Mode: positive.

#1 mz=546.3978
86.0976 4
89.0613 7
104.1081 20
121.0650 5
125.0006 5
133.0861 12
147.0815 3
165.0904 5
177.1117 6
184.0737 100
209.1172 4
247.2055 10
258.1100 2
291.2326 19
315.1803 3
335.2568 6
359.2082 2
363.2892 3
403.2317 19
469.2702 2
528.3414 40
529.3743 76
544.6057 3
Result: Precursor loses NH3 to 529.3743. Small ions: 133.0861 C6H13O3+. tR 1.5 min.

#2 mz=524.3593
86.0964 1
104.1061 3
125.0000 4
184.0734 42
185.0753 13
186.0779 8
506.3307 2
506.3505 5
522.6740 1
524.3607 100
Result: Precursor loses H2O to 506.3505. Best ion formula, uncertain: C26H53NO7P+. Class: Glycerophospholipids. The selected precursor is its M+2 isotope peak. Confidence 0.86. tR 1.7 min.

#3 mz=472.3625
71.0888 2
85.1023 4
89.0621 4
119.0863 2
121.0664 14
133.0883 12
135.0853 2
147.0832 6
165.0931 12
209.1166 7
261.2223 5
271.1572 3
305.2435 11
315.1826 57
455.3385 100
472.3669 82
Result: Precursor loses NH3 to 455.3385. Best ion formula, uncertain: C26H50NO6+. The call may need more than this one scan. Confidence 0.66. tR 1.8 min.

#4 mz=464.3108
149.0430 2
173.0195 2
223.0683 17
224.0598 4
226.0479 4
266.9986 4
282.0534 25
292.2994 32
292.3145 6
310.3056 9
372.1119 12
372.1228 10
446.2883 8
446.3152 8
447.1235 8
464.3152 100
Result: Best ion formula, uncertain: C23H47NO6P+. This scan alone may not settle the call. tR 2.2 min.

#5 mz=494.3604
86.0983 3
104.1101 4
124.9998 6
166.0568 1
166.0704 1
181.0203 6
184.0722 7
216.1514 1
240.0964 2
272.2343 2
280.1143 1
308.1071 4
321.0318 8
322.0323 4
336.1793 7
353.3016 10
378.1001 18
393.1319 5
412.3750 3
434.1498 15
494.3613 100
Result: Best ion formula, uncertain: C25H53NO6P+. tR 2.2 min.

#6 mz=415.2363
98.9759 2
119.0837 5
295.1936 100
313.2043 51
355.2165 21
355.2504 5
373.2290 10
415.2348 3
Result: Precursor loses C2H4O2 to 355.2165. Ranked ion formulas (unconfirmed): C27H31N2O2+ (score 0.39, explains 78%). tR 2.2 min.

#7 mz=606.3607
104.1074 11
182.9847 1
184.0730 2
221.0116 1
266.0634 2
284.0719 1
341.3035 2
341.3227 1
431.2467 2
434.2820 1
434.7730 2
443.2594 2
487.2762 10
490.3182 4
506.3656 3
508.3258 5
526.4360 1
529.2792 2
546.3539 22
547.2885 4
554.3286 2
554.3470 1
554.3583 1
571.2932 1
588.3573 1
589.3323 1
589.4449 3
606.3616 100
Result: Precursor loses C3H9N to 547.2885. Small ions: 104.1074 C5H14NO+. tR 2.4 min.

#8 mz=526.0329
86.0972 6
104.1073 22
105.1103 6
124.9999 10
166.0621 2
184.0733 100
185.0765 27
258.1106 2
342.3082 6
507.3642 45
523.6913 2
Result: Small ions: 104.1073 C5H14NO+, 86.0972 C5H12N+. tR 2.5 min.

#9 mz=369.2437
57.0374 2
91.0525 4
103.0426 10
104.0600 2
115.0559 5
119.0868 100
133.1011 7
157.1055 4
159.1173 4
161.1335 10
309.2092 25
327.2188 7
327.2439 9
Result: Small ions: 161.1335 C12H17+, 133.1011 C10H13+. tR 2.5 min.

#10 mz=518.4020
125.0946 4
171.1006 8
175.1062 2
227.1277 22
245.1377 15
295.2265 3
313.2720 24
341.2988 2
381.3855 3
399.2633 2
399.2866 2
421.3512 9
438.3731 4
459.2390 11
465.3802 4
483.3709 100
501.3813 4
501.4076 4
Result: Best ion formula, uncertain: C28H56NO7+. tR 2.5 min.

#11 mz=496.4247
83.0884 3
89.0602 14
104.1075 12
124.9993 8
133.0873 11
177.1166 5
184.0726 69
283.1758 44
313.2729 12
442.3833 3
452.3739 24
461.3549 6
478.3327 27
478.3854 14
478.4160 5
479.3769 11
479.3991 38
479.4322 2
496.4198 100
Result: Precursor loses NH3 to 479.3991. Small ions: 104.1075 C5H14NO+, 89.0602 C4H9O2+. tR 2.6 min.

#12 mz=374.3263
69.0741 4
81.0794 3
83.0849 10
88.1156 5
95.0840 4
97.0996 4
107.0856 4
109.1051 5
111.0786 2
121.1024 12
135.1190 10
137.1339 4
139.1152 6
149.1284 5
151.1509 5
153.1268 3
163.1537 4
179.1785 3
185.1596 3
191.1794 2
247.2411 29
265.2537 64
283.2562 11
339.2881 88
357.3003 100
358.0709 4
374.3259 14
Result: Precursor loses NH3 to 357.3003. A weak lead: MG 18:1, C21H40O4, [M+NH4]+. This ion alone may not settle the call. Confidence 0.54. tR 3.0 min.

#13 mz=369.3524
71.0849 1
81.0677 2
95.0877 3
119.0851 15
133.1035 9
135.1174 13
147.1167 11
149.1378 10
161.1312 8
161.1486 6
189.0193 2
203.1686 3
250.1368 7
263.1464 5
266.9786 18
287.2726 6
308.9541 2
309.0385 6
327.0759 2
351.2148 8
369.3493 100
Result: Small ions: 147.1167 C11H15+, 135.1174 C10H15+, 119.0851 C9H11+. tR 3.0 min.

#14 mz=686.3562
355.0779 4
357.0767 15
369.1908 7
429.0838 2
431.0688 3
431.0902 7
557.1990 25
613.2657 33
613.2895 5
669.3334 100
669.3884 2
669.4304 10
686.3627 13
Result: Precursor loses NH3 to 669.3334. Ranked ion formulas (unconfirmed): C41H47F3N3O3+ (score 0.09, explains 70%). tR 3.1 min.

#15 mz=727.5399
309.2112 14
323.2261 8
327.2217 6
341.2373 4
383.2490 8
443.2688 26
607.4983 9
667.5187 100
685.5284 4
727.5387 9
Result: Ranked ion formulas (unconfirmed): C38H81O8P2+ (score 0.16, explains 100%). tR 3.2 min.

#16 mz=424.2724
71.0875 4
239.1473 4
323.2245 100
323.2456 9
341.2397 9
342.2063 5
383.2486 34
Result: No confident match or formula. tR 3.2 min.

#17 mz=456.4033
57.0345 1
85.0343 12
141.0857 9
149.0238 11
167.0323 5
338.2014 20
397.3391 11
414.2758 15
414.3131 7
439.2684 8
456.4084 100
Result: Best ion formula, uncertain: C27H54NO4+. tR 3.2 min.

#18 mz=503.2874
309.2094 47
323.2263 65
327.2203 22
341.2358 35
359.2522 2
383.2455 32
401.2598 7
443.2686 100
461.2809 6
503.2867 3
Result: Precursor loses C2H4O2 to 443.2686, C6H10O5 to 341.2358, C6H12O6 to 323.2263. tR 3.2 min.

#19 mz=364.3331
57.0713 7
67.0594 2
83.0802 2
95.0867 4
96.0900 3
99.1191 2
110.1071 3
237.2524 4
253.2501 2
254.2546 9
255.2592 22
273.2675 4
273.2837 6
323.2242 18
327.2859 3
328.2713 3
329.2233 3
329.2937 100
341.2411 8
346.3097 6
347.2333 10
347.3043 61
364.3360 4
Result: Best ion formula, uncertain: C20H47NO2P+. This ion alone may not settle the call. tR 3.3 min.

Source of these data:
Sample origin: Homo sapiens
This injection: material: plasma; clinical group: control
Data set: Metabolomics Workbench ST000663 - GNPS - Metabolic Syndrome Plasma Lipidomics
